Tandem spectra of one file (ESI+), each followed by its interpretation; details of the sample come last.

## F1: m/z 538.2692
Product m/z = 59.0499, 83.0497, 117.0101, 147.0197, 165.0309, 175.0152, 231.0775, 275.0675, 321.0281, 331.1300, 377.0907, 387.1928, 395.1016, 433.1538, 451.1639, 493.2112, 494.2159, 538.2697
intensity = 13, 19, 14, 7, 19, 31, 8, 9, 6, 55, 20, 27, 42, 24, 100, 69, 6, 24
Fragments with one fitting formula: 83.0497 C5H7O+. No formula scored well. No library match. RT = 2.4 min

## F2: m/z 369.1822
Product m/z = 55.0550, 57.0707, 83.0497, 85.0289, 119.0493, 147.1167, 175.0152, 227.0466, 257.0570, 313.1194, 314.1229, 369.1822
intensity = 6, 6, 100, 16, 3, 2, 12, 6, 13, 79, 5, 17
Tentative composition C21H25N2O4+. This scan alone may not settle the call. Confidence 0.66. RT = 2.4 min.
Fragment ions: 55.0550: C4H7+; 57.0707: C4H9+; 83.0497: C5H7O+; 85.0289: C4H5O2+; 227.0466: C12H7N2O3+; 257.0570: C13H9N2O4+; 313.1194: C17H17N2O4+ (loss of C4H8); 369.1822: C21H25N2O4+ (precursor)

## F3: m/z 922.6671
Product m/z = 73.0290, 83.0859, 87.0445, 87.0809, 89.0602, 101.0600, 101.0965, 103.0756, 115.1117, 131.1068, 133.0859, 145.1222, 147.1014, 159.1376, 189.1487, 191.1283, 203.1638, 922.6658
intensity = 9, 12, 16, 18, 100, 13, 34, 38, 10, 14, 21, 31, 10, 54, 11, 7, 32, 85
Tentative composition C45H96NO17+. Confidence 0.58. RT = 2.4 min.
Fragment ions: 73.0290: C3H5O2+; 83.0859: C6H11+; 87.0445: C4H7O2+; 87.0809: C5H11O+; 89.0602: C4H9O2+; 101.0600: C5H9O2+; 101.0965: C6H13O+; 103.0756: C5H11O2+; 115.1117: C7H15O+; 131.1068: C7H15O2+; 133.0859: C6H13O3+; 145.1222: C8H17O2+; 147.1014: C7H15O3+; 159.1376: C9H19O2+; 189.1487: C10H21O3+; 191.1283: C9H19O4+; 203.1638: C11H23O3+; 922.6658: C45H96NO17+ (precursor)

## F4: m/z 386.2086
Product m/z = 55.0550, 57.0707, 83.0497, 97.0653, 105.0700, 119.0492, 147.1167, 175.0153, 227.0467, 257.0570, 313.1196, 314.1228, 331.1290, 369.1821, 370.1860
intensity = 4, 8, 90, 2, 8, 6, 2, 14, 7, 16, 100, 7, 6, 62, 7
Tentative composition C19H33NO5P+. RT = 2.4 min

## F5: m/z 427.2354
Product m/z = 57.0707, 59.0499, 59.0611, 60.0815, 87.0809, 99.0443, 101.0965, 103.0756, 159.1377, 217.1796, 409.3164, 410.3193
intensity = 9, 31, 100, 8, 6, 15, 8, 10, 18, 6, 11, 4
Fragments with one fitting formula: 103.0756 C5H11O2+, 101.0965 C6H13O+, 99.0443 C5H7O2+, 87.0809 C5H11O+. No formula scored well. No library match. RT = 2.4 min

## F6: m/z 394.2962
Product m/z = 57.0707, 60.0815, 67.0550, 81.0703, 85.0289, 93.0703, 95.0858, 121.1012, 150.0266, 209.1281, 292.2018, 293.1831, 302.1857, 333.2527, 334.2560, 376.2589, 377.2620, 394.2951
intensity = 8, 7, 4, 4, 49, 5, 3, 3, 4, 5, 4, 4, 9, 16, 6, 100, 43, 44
Tentative composition C23H40NO4+. RT = 2.4 min

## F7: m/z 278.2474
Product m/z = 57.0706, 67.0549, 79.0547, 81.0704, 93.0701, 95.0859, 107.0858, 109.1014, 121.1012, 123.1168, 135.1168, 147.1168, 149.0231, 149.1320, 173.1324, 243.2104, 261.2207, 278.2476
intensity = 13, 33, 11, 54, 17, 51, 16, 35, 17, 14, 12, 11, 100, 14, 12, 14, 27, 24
Tentative composition C18H32NO+. Confidence 0.88. RT = 2.4 min.
Fragment ions: 57.0706: C4H9+; 67.0549: C5H7+; 79.0547: C6H7+; 81.0704: C6H9+; 93.0701: C7H9+; 95.0859: C7H11+; 107.0858: C8H11+; 109.1014: C8H13+; 121.1012: C9H13+; 123.1168: C9H15+; 135.1168: C10H15+; 147.1168: C11H15+; 149.1320: C11H17+; 243.2104: C18H27+ (loss of H2O + NH3); 278.2476: C18H32NO+ (precursor)

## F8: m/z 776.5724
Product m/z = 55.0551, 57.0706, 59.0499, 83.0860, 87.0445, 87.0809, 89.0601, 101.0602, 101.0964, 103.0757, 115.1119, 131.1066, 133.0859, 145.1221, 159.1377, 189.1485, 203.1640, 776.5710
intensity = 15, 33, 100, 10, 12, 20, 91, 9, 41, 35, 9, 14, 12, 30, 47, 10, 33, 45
C38H82NO14+; most likely C38H78O14 as [M+NH4]+. No structure assigned. Confidence 0.79. RT = 2.4 min.
Fragment ions: 55.0551: C4H7+; 57.0706: C4H9+; 59.0499: C3H7O+; 83.0860: C6H11+; 87.0445: C4H7O2+; 87.0809: C5H11O+; 89.0601: C4H9O2+; 101.0602: C5H9O2+; 101.0964: C6H13O+; 103.0757: C5H11O2+; 115.1119: C7H15O+; 131.1066: C7H15O2+; 133.0859: C6H13O3+; 145.1221: C8H17O2+; 159.1377: C9H19O2+; 189.1485: C10H21O3+; 203.1640: C11H23O3+; 776.5710: C38H82NO14+ (precursor)

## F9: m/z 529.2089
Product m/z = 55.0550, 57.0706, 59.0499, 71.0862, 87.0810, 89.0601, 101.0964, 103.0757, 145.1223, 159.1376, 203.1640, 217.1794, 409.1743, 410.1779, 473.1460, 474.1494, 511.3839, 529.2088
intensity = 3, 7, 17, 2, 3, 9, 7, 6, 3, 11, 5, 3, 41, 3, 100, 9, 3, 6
Fragments with one fitting formula: 103.0757 C5H11O2+, 101.0964 C6H13O+, 89.0601 C4H9O2+. No formula scored well. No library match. RT = 2.4 min

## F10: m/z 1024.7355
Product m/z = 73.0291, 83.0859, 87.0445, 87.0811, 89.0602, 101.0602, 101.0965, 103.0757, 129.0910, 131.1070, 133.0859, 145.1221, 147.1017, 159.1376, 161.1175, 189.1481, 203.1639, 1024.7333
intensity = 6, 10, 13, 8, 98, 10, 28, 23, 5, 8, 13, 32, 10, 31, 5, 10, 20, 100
Fragments with one fitting formula: 161.1175 C8H17O3+, 147.1017 C7H15O3+, 133.0859 C6H13O3+, 131.1070 C7H15O2+, 129.0910 C7H13O2+, 103.0757 C5H11O2+, 101.0965 C6H13O+, 101.0602 C5H9O2+, 89.0602 C4H9O2+, 87.0811 C5H11O+, 87.0445 C4H7O2+, 83.0859 C6H11+, 73.0291 C3H5O2+. Commonly read as 89.0602 (polyethylene glycol unit), though other structures fit. No formula scored well. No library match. RT = 2.4 min

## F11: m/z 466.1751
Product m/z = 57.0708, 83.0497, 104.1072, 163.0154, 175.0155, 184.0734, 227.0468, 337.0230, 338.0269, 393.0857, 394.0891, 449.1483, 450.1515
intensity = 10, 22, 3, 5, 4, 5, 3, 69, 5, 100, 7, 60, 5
Fragments with one fitting formula: 83.0497 C5H7O+. No formula scored well. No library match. RT = 2.5 min

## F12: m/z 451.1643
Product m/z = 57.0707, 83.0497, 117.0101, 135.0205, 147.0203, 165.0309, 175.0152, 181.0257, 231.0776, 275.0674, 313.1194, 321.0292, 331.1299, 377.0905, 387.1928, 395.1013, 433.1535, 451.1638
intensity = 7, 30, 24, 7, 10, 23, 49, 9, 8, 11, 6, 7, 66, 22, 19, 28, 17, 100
Tentative composition C19H33O8P2+. Confidence 0.61. RT = 2.5 min.
Fragment ions: 57.0707: C4H9+; 83.0497: C5H7O+; 135.0205: C4H8O3P+; 147.0203: C5H8O3P+; 165.0309: C5H10O4P+; 175.0152: C6H8O4P+; 181.0257: C5H10O5P+; 321.0292: C11H15O7P2+; 433.1535: C19H31O7P2+ (loss of H2O); 451.1638: C19H33O8P2+ (precursor)

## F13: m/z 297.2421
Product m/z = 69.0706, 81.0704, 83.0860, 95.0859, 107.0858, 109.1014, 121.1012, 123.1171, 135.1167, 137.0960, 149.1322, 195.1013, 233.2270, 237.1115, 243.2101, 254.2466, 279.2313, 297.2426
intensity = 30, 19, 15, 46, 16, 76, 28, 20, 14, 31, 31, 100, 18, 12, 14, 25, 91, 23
Ion formula C18H33O3+; adduct and structure open. Confidence 1.00. RT = 2.5 min.
Fragment ions: 69.0706: C5H9+; 81.0704: C6H9+; 83.0860: C6H11+; 95.0859: C7H11+; 107.0858: C8H11+; 109.1014: C8H13+; 121.1012: C9H13+; 123.1171: C9H15+; 135.1167: C10H15+; 137.0960: C9H13O+; 149.1322: C11H17+; 233.2270: C17H29+ (loss of CH2O2 + H2O); 297.2426: C18H33O3+ (precursor)

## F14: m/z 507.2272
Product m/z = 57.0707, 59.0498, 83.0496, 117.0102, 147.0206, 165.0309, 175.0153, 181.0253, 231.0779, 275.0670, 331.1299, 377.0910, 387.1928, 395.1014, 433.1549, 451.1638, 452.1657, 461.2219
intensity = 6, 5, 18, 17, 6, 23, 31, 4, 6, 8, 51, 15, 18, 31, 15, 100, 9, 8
Fragments with one fitting formula: 83.0496 C5H7O+, 59.0498 C3H7O+. No formula scored well. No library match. RT = 2.5 min

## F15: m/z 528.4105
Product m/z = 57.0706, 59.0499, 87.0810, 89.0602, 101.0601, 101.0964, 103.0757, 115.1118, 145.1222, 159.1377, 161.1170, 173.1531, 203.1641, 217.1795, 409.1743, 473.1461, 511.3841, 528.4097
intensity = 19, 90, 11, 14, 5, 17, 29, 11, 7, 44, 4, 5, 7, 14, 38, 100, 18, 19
C26H58NO9+; most likely C26H54O9 as [M+NH4]+. No structure assigned. Class: Organooxygen compounds. Confidence 0.91. RT = 2.5 min.
Fragment ions: 57.0706: C4H9+; 59.0499: C3H7O+; 87.0810: C5H11O+; 89.0602: C4H9O2+; 101.0601: C5H9O2+; 101.0964: C6H13O+; 103.0757: C5H11O2+; 115.1118: C7H15O+; 145.1222: C8H17O2+; 159.1377: C9H19O2+; 161.1170: C8H17O3+; 173.1531: C10H21O2+; 203.1641: C11H23O3+; 217.1795: C12H25O3+; 511.3841: C26H55O9+ (loss of NH3); 528.4097: C26H58NO9+ (precursor)

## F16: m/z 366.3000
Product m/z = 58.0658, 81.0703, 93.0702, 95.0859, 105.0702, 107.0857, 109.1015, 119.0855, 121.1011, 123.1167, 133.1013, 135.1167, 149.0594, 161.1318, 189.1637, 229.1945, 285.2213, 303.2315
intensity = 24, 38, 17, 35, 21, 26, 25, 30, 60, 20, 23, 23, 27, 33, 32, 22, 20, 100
Ion formula C22H40NO3+; adduct and structure open. Confidence 0.99. RT = 2.5 min.
Fragment ions: 81.0703: C6H9+; 93.0702: C7H9+; 95.0859: C7H11+; 105.0702: C8H9+; 107.0857: C8H11+; 109.1015: C8H13+; 119.0855: C9H11+; 121.1011: C9H13+; 123.1167: C9H15+; 133.1013: C10H13+; 135.1167: C10H15+; 149.0594: C9H9O2+; 189.1637: C14H21+; 285.2213: C20H29O+ (loss of C2H11NO2)

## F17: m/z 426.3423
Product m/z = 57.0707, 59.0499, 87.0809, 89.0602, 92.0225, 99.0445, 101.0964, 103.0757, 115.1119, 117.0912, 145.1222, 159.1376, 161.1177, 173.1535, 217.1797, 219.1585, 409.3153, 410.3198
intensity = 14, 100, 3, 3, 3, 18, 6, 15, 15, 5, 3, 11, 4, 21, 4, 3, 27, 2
C21H48NO7+; most likely C21H44O7 as [M+NH4]+. No structure assigned. Confidence 0.85. RT = 2.5 min.
Fragment ions: 57.0707: C4H9+; 59.0499: C3H7O+; 99.0445: C5H7O2+; 101.0964: C6H13O+; 103.0757: C5H11O2+; 115.1119: C7H15O+; 117.0912: C6H13O2+; 159.1376: C9H19O2+; 161.1177: C8H17O3+; 173.1535: C10H21O2+

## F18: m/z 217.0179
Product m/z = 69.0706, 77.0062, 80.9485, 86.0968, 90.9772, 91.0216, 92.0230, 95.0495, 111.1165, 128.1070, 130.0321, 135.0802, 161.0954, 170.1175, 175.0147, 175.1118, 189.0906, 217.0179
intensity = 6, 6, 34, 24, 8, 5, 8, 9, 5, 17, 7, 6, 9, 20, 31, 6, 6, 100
Fragments with one fitting formula: 95.0495 C6H7O+. No formula scored well. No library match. RT = 2.5 min

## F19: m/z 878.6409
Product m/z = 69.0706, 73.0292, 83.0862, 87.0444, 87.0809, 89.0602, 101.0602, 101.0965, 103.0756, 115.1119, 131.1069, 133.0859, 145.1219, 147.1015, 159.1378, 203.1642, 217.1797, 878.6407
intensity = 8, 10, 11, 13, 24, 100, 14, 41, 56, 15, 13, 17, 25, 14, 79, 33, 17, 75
Fragments with one fitting formula: 147.1015 C7H15O3+, 133.0859 C6H13O3+, 131.1069 C7H15O2+, 115.1119 C7H15O+, 103.0756 C5H11O2+, 101.0965 C6H13O+, 101.0602 C5H9O2+, 89.0602 C4H9O2+, 87.0809 C5H11O+, 87.0444 C4H7O2+, 83.0862 C6H11+. Commonly read as 133.0859 (polyethylene glycol unit), 89.0602 (polyethylene glycol unit), though other structures fit. No formula scored well. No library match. RT = 2.5 min

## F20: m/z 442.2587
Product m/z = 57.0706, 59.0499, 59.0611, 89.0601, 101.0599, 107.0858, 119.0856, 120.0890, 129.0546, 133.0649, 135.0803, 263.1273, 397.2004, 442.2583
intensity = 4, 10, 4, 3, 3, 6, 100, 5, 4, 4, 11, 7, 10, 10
Tentative composition C26H36NO5+. This ion alone may not settle the call. Confidence 0.79. RT = 2.5 min.
Fragment ions: 59.0499: C3H7O+; 107.0858: C8H11+; 119.0856: C9H11+; 133.0649: C9H9O+; 135.0803: C9H11O+; 442.2583: C26H36NO5+ (precursor)

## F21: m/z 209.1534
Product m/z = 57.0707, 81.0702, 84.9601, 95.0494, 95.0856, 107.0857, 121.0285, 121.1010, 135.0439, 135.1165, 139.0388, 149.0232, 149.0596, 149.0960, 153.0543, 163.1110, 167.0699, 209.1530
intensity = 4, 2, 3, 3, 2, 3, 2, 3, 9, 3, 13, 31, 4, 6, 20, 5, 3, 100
Ion formula C13H21O2+; adduct and structure open. This ion alone may not settle the call. RT = 2.5 min

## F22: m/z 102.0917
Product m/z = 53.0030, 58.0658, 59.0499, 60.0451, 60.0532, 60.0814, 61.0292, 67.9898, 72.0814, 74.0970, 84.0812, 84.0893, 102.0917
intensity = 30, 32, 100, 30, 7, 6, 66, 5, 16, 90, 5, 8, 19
Tentative composition C5H12NO+. Confidence 0.90. RT = 2.5 min.
Fragment ions: 58.0658: C3H8N+ (loss of C2H4O); 59.0499: C3H7O+ (loss of C2H5N); 60.0451: C2H6NO+ (loss of C3H6); 60.0814: C3H10N+ (loss of C2H2O); 72.0814: C4H10N+ (loss of CH2O); 74.0970: C4H12N+ (loss of CO); 84.0812: C5H10N+ (loss of H2O); 102.0917: C5H12NO+ (precursor)

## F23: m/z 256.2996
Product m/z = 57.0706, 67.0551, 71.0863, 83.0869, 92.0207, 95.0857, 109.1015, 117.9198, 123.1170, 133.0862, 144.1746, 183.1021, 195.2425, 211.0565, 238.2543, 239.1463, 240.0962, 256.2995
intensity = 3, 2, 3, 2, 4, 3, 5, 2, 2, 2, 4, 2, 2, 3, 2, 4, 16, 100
Tentative composition C17H38N+. RT = 2.5 min

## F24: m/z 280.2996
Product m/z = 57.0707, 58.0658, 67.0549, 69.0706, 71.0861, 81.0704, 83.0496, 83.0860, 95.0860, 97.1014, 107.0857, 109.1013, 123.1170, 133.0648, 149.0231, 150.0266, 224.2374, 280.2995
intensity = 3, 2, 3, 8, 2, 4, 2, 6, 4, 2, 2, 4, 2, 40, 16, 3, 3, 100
Fragments with one fitting formula: 109.1013 C8H13+, 97.1014 C7H13+, 95.0860 C7H11+, 83.0860 C6H11+, 81.0704 C6H9+, 71.0861 C5H11+, 69.0706 C5H9+, 67.0549 C5H7+. No formula scored well. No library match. RT = 2.5 min

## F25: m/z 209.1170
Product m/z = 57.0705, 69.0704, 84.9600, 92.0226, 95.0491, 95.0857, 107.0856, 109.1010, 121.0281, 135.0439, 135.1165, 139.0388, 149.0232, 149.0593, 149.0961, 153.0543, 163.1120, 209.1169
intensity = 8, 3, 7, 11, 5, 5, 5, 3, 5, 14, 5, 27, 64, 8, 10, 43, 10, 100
Ion formula C12H17O3+; adduct and structure open. Confidence 1.00. RT = 2.5 min.
Fragment ions: 57.0705: C4H9+; 69.0704: C5H9+; 95.0491: C6H7O+; 95.0857: C7H11+; 107.0856: C8H11+; 121.0281: C7H5O2+ (loss of C5H12O); 135.0439: C8H7O2+ (loss of C4H10O); 135.1165: C10H15+ (loss of C2H2O3); 139.0388: C7H7O3+ (loss of C5H10); 149.0593: C9H9O2+ (loss of C3H8O); 149.0961: C10H13O+ (loss of C2H4O2); 153.0543: C8H9O3+ (loss of C4H8); 163.1120: C11H15O+ (loss of CH2O2); 209.1169: C12H17O3+ (precursor)

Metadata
Organism: Homo sapiens
Instrument: Q-Exactive MS
Study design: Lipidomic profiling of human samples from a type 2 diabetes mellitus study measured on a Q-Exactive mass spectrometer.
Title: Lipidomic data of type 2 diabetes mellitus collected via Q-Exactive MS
